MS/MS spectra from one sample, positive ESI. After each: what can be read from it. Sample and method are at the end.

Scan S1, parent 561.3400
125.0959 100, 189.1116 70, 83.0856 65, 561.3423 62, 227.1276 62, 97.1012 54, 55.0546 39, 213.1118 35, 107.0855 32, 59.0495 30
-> Formula candidates: C32H49O8+, score 0.51. Under C32H49O8+: assigned ions: 227.1276 C12H19O4+, 213.1118 C11H17O4+, 189.1116 C9H17O4+, 125.0959 C8H13O+, 107.0855 C8H11+, 97.1012 C7H13+, 83.0856 C6H11+, 59.0495 C3H7O+, 55.0546 C4H7+. RT 315 s.

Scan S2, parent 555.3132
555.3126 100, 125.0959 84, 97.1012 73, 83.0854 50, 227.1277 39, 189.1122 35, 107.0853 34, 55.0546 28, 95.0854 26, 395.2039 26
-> Formula candidates: C27H48NaO10+, score 0.31. Fragments with one fitting formula: 125.0959 C8H13O+, 107.0853 C8H11+, 97.1012 C7H13+, 95.0854 C7H11+, 83.0854 C6H11+, 55.0546 C4H7+. RT 308 s.

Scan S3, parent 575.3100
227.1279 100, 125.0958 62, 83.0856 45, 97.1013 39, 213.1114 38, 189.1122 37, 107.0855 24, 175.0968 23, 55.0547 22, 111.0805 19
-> Formula candidates: C34H43N2O6+, score 0.40. Fragments with one fitting formula: 125.0958 C8H13O+, 111.0805 C7H11O+, 107.0855 C8H11+, 97.1013 C7H13+, 83.0856 C6H11+, 55.0547 C4H7+. RT 312 s.

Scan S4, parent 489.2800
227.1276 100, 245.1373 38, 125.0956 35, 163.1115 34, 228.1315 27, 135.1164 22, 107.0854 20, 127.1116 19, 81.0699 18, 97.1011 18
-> Ion formula probably C26H42NaO7+. (p = 0.63). RT 303 s.
Annotated peaks: 81.0699: C6H9+; 97.1011: C7H13+; 107.0854: C8H11+; 125.0956: C8H13O+; 127.1116: C8H15O+; 135.1164: C10H15+; 163.1115: C11H15O+; 227.1276: C12H19O4+; 245.1373: C12H21O5+

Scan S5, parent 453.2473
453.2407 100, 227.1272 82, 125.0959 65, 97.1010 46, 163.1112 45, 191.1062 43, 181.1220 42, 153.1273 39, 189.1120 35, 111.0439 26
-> Possibly a dimer of the ion at 227.1272. Formula candidates: C24H37O8+, score 0.85. Under C24H37O8+: peaks explained: 227.1272 C12H19O4+, 191.1062 C12H15O2+, 189.1120 C9H17O4+, 181.1220 C11H17O2+, 163.1112 C11H15O+, 153.1273 C10H17O+, 125.0959 C8H13O+, 111.0439 C6H7O2+, 97.1010 C7H13+. RT 285 s.

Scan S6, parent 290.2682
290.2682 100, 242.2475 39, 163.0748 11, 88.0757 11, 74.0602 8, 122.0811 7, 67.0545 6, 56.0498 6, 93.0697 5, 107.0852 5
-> Ion formula probably C16H36NO3+. (p = 0.86). RT 302 s.
Annotated peaks: 56.0498: C3H6N+; 67.0545: C5H7+; 74.0602: C3H8NO+; 88.0757: C4H10NO+; 93.0697: C7H9+; 107.0852: C8H11+; 122.0811: C4H12NO3+; 242.2475: C15H32NO+ loss of CH4O2; 290.2682: C16H36NO3+ (precursor)
Ranked candidates for C16H32O3 [M+NH4]+: 16-hydroxypalmitic acid, O=C(O)CCCCCCCCCCCCCCCO 10%; hydroxyhexadecanoate, CCCCCCCCCCCCCCC(O)C(=O)O 3%; none of these 87%

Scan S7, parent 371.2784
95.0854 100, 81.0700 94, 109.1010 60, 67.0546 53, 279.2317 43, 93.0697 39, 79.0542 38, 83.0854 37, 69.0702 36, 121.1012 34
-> Likely formula C21H38O5 ([M+H]+, ion C21H39O5+). (p = 0.71). RT 310 s.
Annotated peaks: 67.0546: C5H7+; 69.0702: C5H9+; 79.0542: C6H7+; 81.0700: C6H9+; 83.0854: C6H11+; 93.0697: C7H9+; 95.0854: C7H11+; 109.1010: C8H13+; 121.1012: C9H13+; 279.2317: C18H31O2+ loss of C3H8O3

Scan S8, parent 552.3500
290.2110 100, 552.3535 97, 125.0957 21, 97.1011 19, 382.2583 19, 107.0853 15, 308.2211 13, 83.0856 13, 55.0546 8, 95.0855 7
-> Formula candidates: C30H50NO8+, score 0.14. Fragments with one fitting formula: 125.0957 C8H13O+, 107.0853 C8H11+, 97.1011 C7H13+, 95.0855 C7H11+, 83.0856 C6H11+, 55.0546 C4H7+. RT 286 s.

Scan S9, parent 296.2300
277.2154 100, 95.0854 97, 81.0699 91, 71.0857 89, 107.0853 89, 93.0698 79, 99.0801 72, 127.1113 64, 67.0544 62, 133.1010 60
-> Likely formula C18H30O3 ([M+H]+, ion C18H31O3+). Likely class: Fatty Acyls. The selected precursor is its M+1 isotope peak. (p = 0.72). RT 290 s.

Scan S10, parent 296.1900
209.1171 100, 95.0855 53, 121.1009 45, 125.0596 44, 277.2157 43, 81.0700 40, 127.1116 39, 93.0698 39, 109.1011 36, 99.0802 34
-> Fragments with one fitting formula: 121.1009 C9H13+, 109.1011 C8H13+, 95.0855 C7H11+, 93.0698 C7H9+, 81.0700 C6H9+. RT 298 s.

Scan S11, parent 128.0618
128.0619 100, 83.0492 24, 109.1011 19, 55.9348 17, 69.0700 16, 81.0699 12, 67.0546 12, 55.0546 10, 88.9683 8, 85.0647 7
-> Fragments with one fitting formula: 67.0546 C5H7+. RT 292 s.

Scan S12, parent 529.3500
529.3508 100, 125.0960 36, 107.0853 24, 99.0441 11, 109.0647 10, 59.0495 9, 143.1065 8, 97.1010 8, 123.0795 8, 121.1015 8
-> Ion formula probably C30H50NaO6+. Another ion of the same compound would help confirm this. (p = 0.71). RT 296 s.
Annotated peaks: 59.0495: C3H7O+; 97.1010: C7H13+; 99.0441: C5H7O2+; 107.0853: C8H11+; 109.0647: C7H9O+; 121.1015: C9H13+; 123.0795: C8H11O+; 125.0960: C8H13O+; 143.1065: C8H15O2+; 529.3508: C30H50NaO6+ (precursor)

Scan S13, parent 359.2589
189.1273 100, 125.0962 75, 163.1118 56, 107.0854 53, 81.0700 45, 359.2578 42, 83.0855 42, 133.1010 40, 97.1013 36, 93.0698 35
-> Ion formula probably C23H35O3+. (p = 0.78). RT 293 s.
Annotated peaks: 81.0700: C6H9+; 83.0855: C6H11+; 93.0698: C7H9+; 97.1013: C7H13+; 107.0854: C8H11+; 125.0962: C8H13O+; 133.1010: C10H13+; 163.1118: C11H15O+; 189.1273: C13H17O+; 359.2578: C23H35O3+ (precursor)

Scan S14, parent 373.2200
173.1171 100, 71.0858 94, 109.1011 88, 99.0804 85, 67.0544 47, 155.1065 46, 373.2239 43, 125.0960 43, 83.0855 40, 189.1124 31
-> Ion formula probably C19H33O7+. The call may need more than this one scan. (p = 0.65). RT 295 s.
Annotated peaks: 67.0544: C5H7+; 71.0858: C5H11+; 83.0855: C6H11+; 99.0804: C6H11O+; 109.1011: C8H13+; 125.0960: C8H13O+; 155.1065: C9H15O2+; 173.1171: C9H17O3+; 189.1124: C9H17O4+; 373.2239: C19H33O7+ (precursor)

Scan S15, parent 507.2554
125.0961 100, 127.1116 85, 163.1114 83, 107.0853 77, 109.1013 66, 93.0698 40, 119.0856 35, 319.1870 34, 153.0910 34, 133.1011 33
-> Formula candidates: C25H40NaO9+, score 0.31. Fragments with one fitting formula: 163.1114 C11H15O+, 133.1011 C10H13+, 127.1116 C8H15O+, 125.0961 C8H13O+, 119.0856 C9H11+, 109.1013 C8H13+, 107.0853 C8H11+, 93.0698 C7H9+. RT 319 s.

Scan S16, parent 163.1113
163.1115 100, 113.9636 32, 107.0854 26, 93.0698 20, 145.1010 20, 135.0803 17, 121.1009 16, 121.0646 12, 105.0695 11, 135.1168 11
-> Ion formula C11H15O+; adduct and structure open. (p = 1.00). RT 305 s.
Annotated peaks: 93.0698: C7H9+ loss of C4H6O; 105.0695: C8H9+ loss of C3H6O; 107.0854: C8H11+ loss of C3H4O; 121.0646: C8H9O+ loss of C3H6; 121.1009: C9H13+ loss of C2H2O; 135.0803: C9H11O+ loss of C2H4; 135.1168: C10H15+ loss of CO; 145.1010: C11H13+ loss of H2O; 163.1115: C11H15O+ (precursor)

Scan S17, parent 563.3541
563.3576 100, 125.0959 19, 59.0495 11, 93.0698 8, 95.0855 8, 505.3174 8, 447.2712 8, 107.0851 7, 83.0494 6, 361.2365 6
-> Ion formula probably C30H52NaO8+. (p = 0.61). RT 301 s.
Annotated peaks: 59.0495: C3H7O+; 83.0494: C5H7O+; 93.0698: C7H9+; 95.0855: C7H11+; 107.0851: C8H11+; 125.0959: C8H13O+; 361.2365: C22H33O4+; 447.2712: C24H40NaO6+; 563.3576: C30H52NaO8+ (precursor)

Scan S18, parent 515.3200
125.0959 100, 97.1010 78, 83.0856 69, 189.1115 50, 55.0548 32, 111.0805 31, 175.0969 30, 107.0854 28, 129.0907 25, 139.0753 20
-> Formula candidates: C27H47O9+, score 0.82. If right, neutral C27H46O9, [M+H]+. Under C27H47O9+: main product ions: 189.1115 C9H17O4+, 175.0969 C8H15O4+, 139.0753 C8H11O2+, 129.0907 C7H13O2+, 125.0959 C8H13O+, 111.0805 C7H11O+, 107.0854 C8H11+, 97.1010 C7H13+, 83.0856 C6H11+, 55.0548 C4H7+. RT 309 s.

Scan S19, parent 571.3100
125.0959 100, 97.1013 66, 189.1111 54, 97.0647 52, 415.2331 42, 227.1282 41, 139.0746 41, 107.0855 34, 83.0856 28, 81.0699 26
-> Likely formula C29H46O11 ([M+H]+, ion C29H47O11+). (p = 0.73). RT 297 s.
Annotated peaks: 81.0699: C6H9+; 83.0856: C6H11+; 97.0647: C6H9O+; 97.1013: C7H13+; 107.0855: C8H11+; 125.0959: C8H13O+; 139.0746: C8H11O2+; 189.1111: C9H17O4+; 227.1282: C12H19O4+; 415.2331: C21H35O8+

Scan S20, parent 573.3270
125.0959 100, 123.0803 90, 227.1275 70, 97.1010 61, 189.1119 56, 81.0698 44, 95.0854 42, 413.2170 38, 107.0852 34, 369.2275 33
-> Formula candidates: C29H49O11+, score 0.42. Fragments with one fitting formula: 125.0959 C8H13O+, 123.0803 C8H11O+, 107.0852 C8H11+, 97.1010 C7H13+, 95.0854 C7H11+, 81.0698 C6H9+. RT 320 s.

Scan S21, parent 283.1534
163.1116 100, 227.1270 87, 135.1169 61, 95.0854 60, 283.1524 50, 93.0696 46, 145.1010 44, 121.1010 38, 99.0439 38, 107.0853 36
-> Likely formula C15H22O5 ([M+H]+, ion C15H23O5+). (p = 0.79). RT 300 s.
Annotated peaks: 93.0696: C7H9+; 95.0854: C7H11+; 99.0439: C5H7O2+; 107.0853: C8H11+; 121.1010: C9H13+; 135.1169: C10H15+; 145.1010: C11H13+; 163.1116: C11H15O+; 227.1270: C12H19O4+ loss of C3H4O; 283.1524: C15H23O5+ (precursor)

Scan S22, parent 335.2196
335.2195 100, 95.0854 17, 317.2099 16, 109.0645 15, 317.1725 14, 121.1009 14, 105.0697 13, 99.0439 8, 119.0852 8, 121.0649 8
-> Ion formula probably C20H31O4+. This scan alone may not settle the call. (p = 0.74). RT 300 s.
Annotated peaks: 95.0854: C7H11+; 99.0439: C5H7O2+; 105.0697: C8H9+; 109.0645: C7H9O+; 119.0852: C9H11+; 121.0649: C8H9O+; 121.1009: C9H13+; 317.2099: C20H29O3+ loss of H2O; 335.2195: C20H31O4+ (precursor)

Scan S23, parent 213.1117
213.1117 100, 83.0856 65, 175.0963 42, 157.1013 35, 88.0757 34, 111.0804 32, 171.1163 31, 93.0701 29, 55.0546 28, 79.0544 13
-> Likely formula C11H16O4 ([M+H]+, ion C11H17O4+). (p = 0.73). RT 306 s.
Annotated peaks: 55.0546: C4H7+; 79.0544: C6H7+; 83.0856: C6H11+; 93.0701: C7H9+; 111.0804: C7H11O+; 175.0963: C8H15O4+ loss of C3H2; 213.1117: C11H17O4+ (precursor)
Ranked candidates: 8-oxo-8-prop-2-ynoxyoctanoic acid, C#CCOC(=O)CCCCCCC(=O)O as [M+H]+ 29%; 8-(oxiran-2-ylmethoxy)-8-oxooctanoic acid, O=C(O)CCCCCCC(=O)OCC1CO1 as [M+H-H2O]+ 7%; none of these 64%

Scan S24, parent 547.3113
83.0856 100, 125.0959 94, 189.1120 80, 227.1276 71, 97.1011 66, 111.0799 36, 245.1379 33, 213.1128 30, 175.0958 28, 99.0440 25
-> Ion formula probably C27H47O11+. RT 305 s.
Annotated peaks: 83.0856: C6H11+; 97.1011: C7H13+; 99.0440: C5H7O2+; 111.0799: C7H11O+; 125.0959: C8H13O+; 175.0958: C8H15O4+; 189.1120: C9H17O4+; 213.1128: C11H17O4+; 227.1276: C12H19O4+; 245.1379: C12H21O5+

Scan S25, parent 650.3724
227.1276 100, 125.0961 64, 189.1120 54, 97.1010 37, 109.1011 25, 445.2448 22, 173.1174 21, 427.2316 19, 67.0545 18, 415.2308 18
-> Ion formula probably C31H56NO13+. RT 319 s.
Annotated peaks: 67.0545: C5H7+; 97.1010: C7H13+; 109.1011: C8H13+; 125.0961: C8H13O+; 173.1174: C9H17O3+; 189.1120: C9H17O4+; 227.1276: C12H19O4+; 415.2308: C21H35O8+; 427.2316: C22H35O8+

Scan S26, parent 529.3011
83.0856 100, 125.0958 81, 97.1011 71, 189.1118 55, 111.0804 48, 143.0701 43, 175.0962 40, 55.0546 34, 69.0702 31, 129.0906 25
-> Formula candidates: C27H45O10+, score 0.46; C28H41N4O6+, score 0.22. Fragments with one fitting formula: 143.0701 C7H11O3+, 129.0906 C7H13O2+, 125.0958 C8H13O+, 111.0804 C7H11O+, 97.1011 C7H13+, 83.0856 C6H11+, 69.0702 C5H9+, 55.0546 C4H7+. RT 304 s.

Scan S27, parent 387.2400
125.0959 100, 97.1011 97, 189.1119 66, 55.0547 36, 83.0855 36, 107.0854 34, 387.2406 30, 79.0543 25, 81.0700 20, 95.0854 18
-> Formula candidates: C19H36N2O4P+, score 0.21. Fragments with one fitting formula: 125.0959 C8H13O+, 107.0854 C8H11+, 97.1011 C7H13+, 95.0854 C7H11+, 83.0855 C6H11+, 81.0700 C6H9+, 79.0543 C6H7+, 55.0547 C4H7+. RT 320 s.

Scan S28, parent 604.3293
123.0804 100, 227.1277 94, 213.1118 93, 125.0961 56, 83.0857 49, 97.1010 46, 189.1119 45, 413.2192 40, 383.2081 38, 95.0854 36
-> Formula candidates: C33H50NO7S+, score 0.09. Fragments with one fitting formula: 125.0961 C8H13O+, 123.0804 C8H11O+, 97.1010 C7H13+, 95.0854 C7H11+, 83.0857 C6H11+. RT 314 s.

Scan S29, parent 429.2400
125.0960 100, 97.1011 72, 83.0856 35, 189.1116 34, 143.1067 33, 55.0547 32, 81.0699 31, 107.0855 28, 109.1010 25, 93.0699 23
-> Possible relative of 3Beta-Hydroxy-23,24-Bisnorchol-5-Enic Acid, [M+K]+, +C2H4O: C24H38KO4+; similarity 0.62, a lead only. Formula candidates: C22H38O6P+, score 0.35. Fragments with one fitting formula: 143.1067 C8H15O2+, 125.0960 C8H13O+, 109.1010 C8H13+, 107.0855 C8H11+, 97.1011 C7H13+, 93.0699 C7H9+, 83.0856 C6H11+, 81.0699 C6H9+, 55.0547 C4H7+. RT 311 s.

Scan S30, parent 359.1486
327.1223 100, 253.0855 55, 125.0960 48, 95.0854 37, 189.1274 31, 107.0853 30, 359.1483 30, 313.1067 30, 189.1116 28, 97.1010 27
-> Ion formula probably C20H23O6+. (p = 0.88). RT 281 s.
Annotated peaks: 95.0854: C7H11+; 97.1010: C7H13+; 107.0853: C8H11+; 125.0960: C8H13O+; 189.1116: C9H17O4+; 189.1274: C13H17O+; 253.0855: C16H13O3+; 313.1067: C18H17O5+ loss of C2H6O; 327.1223: C19H19O5+ loss of CH4O; 359.1483: C20H23O6+ (precursor)
Ranked candidates for C20H22O6 [M+H]+: pinoresinol, COc1cc(C2OCC3C(c4ccc(O)c(OC)c4)OCC23)ccc1O 8%; Columbin, CC12CC(c3ccoc3)OC(=O)C1CCC1(C)C2C2C=CC1(O)C(=O)O2 5%; none of these 87%

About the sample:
Sample origin: Homo sapiens
Instrument: Q Exactive
Time: visit 2
Treatment: sleep restriction/sleep loss
Extract: ethanol-water (9:1)
Method: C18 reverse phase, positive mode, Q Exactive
Material: stool
Study: ONR Primary - Stool
Tags: metabolomics, GNPS, Humans, Sleep
